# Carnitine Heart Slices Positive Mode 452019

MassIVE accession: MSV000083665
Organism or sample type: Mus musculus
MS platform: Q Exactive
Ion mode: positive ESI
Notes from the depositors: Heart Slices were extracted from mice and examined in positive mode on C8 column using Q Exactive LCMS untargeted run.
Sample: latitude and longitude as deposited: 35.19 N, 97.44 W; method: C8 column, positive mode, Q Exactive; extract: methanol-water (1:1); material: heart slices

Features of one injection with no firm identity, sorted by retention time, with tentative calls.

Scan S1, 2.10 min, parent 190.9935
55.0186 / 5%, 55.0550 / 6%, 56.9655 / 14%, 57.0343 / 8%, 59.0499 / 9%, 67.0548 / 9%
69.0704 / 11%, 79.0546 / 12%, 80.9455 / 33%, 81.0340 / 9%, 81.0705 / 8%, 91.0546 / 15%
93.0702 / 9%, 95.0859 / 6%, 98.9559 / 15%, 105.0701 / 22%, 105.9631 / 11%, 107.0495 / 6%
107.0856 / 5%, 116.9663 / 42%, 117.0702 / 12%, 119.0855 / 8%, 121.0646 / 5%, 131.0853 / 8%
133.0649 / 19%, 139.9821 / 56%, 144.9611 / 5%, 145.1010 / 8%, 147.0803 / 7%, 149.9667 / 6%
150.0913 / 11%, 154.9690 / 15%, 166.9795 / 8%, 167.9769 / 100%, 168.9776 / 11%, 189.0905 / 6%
Reads as inorganic or metal-containing ion. A better scan would help confirm this. (p = 0.78)

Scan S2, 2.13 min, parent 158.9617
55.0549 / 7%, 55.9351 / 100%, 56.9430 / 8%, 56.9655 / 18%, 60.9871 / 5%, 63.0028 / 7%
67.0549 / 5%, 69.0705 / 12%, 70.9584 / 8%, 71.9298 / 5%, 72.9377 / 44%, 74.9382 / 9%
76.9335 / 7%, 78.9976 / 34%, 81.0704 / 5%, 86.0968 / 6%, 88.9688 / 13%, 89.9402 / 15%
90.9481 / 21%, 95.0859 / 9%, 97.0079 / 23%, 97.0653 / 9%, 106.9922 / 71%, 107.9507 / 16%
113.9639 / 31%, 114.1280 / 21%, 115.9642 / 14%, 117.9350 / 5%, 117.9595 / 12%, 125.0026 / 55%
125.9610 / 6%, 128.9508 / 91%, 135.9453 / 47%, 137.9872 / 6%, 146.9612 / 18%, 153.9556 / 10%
Reads as inorganic or metal-containing ion. (p = 0.80)

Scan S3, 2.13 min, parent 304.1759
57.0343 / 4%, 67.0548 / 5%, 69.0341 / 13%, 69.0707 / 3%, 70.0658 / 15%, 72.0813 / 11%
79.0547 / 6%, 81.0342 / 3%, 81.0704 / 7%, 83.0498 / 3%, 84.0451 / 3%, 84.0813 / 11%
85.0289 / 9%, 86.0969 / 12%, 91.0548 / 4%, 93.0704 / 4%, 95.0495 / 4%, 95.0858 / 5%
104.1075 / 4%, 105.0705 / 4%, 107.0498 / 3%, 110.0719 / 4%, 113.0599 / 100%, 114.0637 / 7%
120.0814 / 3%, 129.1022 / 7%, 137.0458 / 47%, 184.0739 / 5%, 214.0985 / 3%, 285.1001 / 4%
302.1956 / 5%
Assigned ions: 137.0458 C4H9O5+, 113.0599 C6H9O2+, 85.0289 C4H5O2+, 81.0704 C6H9+, 79.0547 C6H7+, 69.0341 C4H5O+. Best ion formula, uncertain: C14H26NO6+. (p = 0.53).
Candidates for C14H22O6 [M+NH4]+, with the chance of each: C=C(C)C(=O)OCCOCCOCCOC(=O)C(=C)C: 0.39; not listed: 0.61
